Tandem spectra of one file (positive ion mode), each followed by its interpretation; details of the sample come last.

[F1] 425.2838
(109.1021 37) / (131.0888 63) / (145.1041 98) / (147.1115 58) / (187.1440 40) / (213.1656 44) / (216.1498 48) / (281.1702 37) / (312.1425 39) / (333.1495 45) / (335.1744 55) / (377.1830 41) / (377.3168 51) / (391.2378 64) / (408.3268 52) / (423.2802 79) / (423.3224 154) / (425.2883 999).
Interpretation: Fragments with one fitting formula: 147.1115 C6H15N2O2+, 109.1021 C8H13+. RT = 5.7 min

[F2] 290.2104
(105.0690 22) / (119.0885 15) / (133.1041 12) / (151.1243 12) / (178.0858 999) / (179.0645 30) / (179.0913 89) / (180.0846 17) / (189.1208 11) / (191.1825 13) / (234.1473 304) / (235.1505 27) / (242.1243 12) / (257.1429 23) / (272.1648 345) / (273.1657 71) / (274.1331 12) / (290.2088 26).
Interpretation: Composition C18H28NO2+; not identified further. A better scan would help confirm this. RT = 5.7 min.
Annotated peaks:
- m/z 178.0858 C10H12NO2+ loss of C8H16
- m/z 234.1473 C14H20NO2+ loss of C4H8
- m/z 290.2088 C18H28NO2+ (precursor)

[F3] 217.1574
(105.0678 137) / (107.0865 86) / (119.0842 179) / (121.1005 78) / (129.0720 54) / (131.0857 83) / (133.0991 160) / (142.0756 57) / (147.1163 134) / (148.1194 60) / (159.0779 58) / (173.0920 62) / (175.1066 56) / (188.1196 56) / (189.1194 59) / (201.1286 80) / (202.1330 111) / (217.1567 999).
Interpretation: Composition C15H21O+; not identified further. RT = 5.8 min

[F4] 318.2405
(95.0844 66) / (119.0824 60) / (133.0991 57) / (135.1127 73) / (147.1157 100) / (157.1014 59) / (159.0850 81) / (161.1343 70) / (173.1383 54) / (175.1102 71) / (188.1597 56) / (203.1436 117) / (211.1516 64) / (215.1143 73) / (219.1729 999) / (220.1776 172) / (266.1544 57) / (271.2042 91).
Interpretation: Ion formula probably C20H32NO2+. RT = 5.9 min.
Annotated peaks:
- m/z 95.0844 C7H11+
- m/z 147.1157 C11H15+ loss of C9H17NO2
- m/z 157.1014 C12H13+ loss of C8H19NO2
- m/z 175.1102 C12H15O+ loss of C8H17NO
- m/z 203.1436 C14H19O+ loss of C6H13NO
- m/z 219.1729 C15H23O+ loss of C5H9NO
- m/z 271.2042 C19H27O+ loss of CH5NO

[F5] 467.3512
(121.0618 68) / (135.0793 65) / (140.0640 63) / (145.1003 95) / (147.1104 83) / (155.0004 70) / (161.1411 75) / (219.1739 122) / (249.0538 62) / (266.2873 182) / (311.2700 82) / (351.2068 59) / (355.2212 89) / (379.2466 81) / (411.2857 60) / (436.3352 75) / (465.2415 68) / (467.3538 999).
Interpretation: Fragments with one fitting formula: 145.1003 C11H13+. RT = 6.0 min

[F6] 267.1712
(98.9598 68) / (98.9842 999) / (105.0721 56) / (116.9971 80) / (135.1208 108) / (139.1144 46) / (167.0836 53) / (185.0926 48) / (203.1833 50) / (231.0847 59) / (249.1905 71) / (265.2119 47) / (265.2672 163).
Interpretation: Likely formula C12H27O4P ([M+H]+, ion C12H28O4P+). Likely class: Organic phosphoric acids and derivatives. RT = 6.0 min.
Annotated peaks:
- m/z 98.9842 H4O4P+ loss of C12H24
- m/z 167.0836 C6H16O3P+ loss of C6H12O
- m/z 185.0926 C6H18O4P+ loss of C6H10
Candidates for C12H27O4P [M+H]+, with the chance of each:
- Tributyl phosphate, CCCCOP(=O)(OCCCC)OCCCC: 0.09
- Triisobutyl phosphate, CC(C)COP(=O)(OCC(C)C)OCC(C)C: 0.04
- not listed: 0.87

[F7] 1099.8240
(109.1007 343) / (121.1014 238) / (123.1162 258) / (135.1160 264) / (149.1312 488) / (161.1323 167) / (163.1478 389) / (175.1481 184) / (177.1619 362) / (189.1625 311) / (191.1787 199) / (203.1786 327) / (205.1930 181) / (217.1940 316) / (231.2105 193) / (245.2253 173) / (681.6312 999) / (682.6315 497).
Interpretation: Fragments with one fitting formula: 163.1478 C12H19+, 161.1323 C12H17+, 135.1160 C10H15+, 123.1162 C9H15+, 121.1014 C9H13+, 109.1007 C8H13+. RT = 6.3 min

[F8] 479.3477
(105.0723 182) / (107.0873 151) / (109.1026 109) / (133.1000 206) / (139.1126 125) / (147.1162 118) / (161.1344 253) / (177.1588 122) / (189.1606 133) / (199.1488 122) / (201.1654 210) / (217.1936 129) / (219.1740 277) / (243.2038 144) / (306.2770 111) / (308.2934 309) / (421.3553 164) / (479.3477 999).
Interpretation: Fragments with one fitting formula: 147.1162 C11H15+. RT = 6.4 min

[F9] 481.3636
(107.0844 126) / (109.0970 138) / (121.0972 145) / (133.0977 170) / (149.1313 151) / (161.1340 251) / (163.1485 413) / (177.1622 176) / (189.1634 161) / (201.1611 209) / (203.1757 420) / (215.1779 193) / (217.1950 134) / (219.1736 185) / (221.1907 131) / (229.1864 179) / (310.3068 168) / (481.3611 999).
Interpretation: Fragments with one fitting formula: 163.1485 C12H19+. RT = 6.7 min

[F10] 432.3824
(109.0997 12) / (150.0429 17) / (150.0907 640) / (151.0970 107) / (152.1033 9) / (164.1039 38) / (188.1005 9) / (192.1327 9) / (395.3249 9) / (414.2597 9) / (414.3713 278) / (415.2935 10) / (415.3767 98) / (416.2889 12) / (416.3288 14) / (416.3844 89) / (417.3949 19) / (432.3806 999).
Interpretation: Ion formula probably C28H50NO2+. RT = 7.1 min.
Annotated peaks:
- m/z 150.0907 C9H12NO+
- m/z 414.3713 C28H48NO+ loss of H2O
- m/z 432.3806 C28H50NO2+ (precursor)

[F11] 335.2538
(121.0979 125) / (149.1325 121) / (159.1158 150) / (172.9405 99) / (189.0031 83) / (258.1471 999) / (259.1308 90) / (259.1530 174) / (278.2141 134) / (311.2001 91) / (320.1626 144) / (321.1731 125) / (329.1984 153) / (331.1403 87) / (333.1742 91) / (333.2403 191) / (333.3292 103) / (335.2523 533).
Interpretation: Ion formula probably C19H36NaO3+. This ion alone may not settle the call. RT = 7.1 min

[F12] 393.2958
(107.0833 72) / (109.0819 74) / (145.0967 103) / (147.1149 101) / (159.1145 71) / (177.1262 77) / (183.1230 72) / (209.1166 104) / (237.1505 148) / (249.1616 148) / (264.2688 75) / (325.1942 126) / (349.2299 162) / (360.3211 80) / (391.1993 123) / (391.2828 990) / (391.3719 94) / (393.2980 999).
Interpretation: Ion formula probably C24H41O4+. A better scan would help confirm this. RT = 7.4 min

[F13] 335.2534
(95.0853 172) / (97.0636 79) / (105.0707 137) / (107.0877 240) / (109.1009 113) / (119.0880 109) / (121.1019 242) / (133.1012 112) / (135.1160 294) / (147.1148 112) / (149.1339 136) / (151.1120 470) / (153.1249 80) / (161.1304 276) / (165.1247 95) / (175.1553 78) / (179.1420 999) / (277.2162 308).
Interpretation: Fragments with one fitting formula: 135.1160 C10H15+, 133.1012 C10H13+, 121.1019 C9H13+, 109.1009 C8H13+, 105.0707 C8H9+, 95.0853 C7H11+. RT = 7.5 min

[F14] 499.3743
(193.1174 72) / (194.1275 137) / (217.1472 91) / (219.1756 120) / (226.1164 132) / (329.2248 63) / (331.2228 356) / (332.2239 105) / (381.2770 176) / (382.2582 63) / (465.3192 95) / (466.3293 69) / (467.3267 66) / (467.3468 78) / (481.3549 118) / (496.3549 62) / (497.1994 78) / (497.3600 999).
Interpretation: Ion formula probably C30H52NaO4+. RT = 7.5 min

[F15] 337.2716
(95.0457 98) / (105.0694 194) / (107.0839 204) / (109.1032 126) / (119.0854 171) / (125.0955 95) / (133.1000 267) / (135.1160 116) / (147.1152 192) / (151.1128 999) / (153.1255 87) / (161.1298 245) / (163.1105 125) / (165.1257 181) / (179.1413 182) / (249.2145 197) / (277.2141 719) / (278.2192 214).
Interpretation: Ion formula probably C21H37O3+. A better scan would help confirm this. RT = 7.6 min.
Annotated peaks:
- m/z 105.0694 C8H9+
- m/z 107.0839 C8H11+
- m/z 119.0854 C9H11+
- m/z 125.0955 C8H13O+
- m/z 133.1000 C10H13+
- m/z 135.1160 C10H15+
- m/z 147.1152 C11H15+ loss of C10H22O3
- m/z 163.1105 C11H15O+ loss of C10H22O2
- m/z 165.1257 C11H17O+ loss of C10H20O2
- m/z 179.1413 C12H19O+ loss of C9H18O2
- m/z 277.2141 C18H29O2+ loss of C3H8O
Candidates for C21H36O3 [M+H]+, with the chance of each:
- Pregnanetriol, CC(O)C1(O)CCC2C3CCC4CC(O)CCC4(C)C3CCC21C: 0.20
- COC1(OC)CCC2(C)C(CCC3C2CCC2(C)CCCC32O)C1: 0.09
- COC1(OC)CCC2(C)C(CCC3C4CCC(O)C4(C)CCC32)C1: 0.04
- not listed: 0.67

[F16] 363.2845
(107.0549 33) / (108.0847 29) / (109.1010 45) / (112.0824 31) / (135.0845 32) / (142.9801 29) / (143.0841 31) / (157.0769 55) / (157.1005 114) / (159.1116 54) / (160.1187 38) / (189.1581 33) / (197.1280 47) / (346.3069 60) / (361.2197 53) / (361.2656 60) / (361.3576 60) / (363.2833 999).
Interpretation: Fragments with one fitting formula: 157.1005 C12H13+, 109.1010 C8H13+. RT = 7.6 min

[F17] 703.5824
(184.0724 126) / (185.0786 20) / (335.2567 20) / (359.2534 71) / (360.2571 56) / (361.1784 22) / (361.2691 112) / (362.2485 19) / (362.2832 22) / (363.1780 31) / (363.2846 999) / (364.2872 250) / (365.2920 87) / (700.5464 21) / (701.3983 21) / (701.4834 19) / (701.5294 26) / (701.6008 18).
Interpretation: Candidate ion formulas, none certain: C39H79N2O8+ 0.12. RT = 7.6 min

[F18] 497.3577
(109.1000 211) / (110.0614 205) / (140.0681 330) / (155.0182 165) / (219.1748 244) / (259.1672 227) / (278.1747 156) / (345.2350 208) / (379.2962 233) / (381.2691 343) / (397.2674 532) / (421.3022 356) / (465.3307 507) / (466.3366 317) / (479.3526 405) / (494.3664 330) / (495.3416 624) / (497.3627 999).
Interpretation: Neutral losses: CH4O to 465.3307. RT = 7.7 min

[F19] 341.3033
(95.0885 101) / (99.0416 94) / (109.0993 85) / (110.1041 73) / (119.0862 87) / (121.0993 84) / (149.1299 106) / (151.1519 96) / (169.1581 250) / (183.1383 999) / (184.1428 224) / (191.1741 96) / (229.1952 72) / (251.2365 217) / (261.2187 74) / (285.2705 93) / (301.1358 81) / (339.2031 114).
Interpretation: Ion formula probably C21H41O3+. RT = 7.7 min.
Annotated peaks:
- m/z 119.0862 C9H11+
- m/z 169.1581 C11H21O+ loss of C10H20O2
- m/z 183.1383 C11H19O2+ loss of C10H22O
- m/z 251.2365 C17H31O+ loss of C4H10O2
- m/z 261.2187 C18H29O+ loss of C3H12O2

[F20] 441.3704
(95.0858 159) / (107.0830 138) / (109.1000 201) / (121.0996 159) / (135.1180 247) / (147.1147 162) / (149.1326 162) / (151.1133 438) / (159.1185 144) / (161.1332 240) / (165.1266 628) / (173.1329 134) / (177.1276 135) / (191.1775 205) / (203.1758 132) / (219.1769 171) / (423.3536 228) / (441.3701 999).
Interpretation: Composition C30H49O2+; not identified further. A better scan would help confirm this. RT = 7.8 min

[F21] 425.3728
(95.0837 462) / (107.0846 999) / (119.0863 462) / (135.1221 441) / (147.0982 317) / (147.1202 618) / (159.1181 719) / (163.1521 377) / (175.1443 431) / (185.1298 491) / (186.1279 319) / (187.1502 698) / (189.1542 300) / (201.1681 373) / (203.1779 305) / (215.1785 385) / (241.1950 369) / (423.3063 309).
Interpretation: Composition C30H49O+; not identified further. A better scan would help confirm this. RT = 7.9 min

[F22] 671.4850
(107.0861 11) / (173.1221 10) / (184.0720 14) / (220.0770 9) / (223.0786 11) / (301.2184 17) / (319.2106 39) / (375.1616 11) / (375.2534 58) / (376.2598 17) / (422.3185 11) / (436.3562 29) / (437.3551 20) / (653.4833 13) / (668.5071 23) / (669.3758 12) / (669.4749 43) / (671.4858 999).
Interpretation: Fragments with one fitting formula: 107.0861 C8H11+. RT = 8.0 min

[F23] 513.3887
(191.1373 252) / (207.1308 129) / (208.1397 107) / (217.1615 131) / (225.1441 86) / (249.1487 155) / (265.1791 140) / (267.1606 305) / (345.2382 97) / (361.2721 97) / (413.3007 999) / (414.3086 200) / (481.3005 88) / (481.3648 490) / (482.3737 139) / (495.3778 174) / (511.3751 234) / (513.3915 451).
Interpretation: Neutral losses: H2O to 495.3778, CH4O to 481.3648. Candidate ion formulas, none certain: C28H53N2O6+ 0.85. The first would be C28H52N2O6 as [M+H]+. If C28H53N2O6+: fragment formulas: 495.3778 C28H51N2O5+, 481.3648 C27H49N2O5+, 345.2382 C17H33N2O5+, 265.1791 C16H25O3+, 249.1487 C15H21O3+, 225.1441 C8H21N2O5+, 191.1373 C8H19N2O3+. RT = 8.0 min

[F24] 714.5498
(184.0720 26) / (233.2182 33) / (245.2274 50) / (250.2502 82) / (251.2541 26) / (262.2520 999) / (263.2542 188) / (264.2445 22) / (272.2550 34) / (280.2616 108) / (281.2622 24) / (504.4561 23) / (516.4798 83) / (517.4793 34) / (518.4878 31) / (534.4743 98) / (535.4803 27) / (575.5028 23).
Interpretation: Tentatively the lipid HexCer 34:2;O3 (C40H75NO9, [M+H]+). RT = 8.3 min.
Annotated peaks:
- m/z 245.2274 C18H29+
- m/z 250.2502 C17H32N+
- m/z 262.2520 C18H32N+
- m/z 280.2616 C18H34NO+
- m/z 516.4798 C34H62NO2+ loss of C6H14O7
- m/z 534.4743 C30H64NO6+ loss of C10H12O3

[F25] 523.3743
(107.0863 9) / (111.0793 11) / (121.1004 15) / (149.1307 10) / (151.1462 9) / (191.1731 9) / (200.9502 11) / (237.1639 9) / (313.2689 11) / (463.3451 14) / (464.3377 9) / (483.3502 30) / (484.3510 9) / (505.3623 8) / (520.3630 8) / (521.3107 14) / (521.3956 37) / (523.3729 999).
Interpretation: Neutral losses: H2O to 505.3623. Fragments with one fitting formula: 121.1004 C9H13+, 107.0863 C8H11+. RT = 8.4 min

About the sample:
Source given for the study: animalia
Mass spectrometer: maXis
Preparation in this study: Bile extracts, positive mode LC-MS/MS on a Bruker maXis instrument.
Material: bile
Method: positive mode LC-MS/MS, maXis
Title: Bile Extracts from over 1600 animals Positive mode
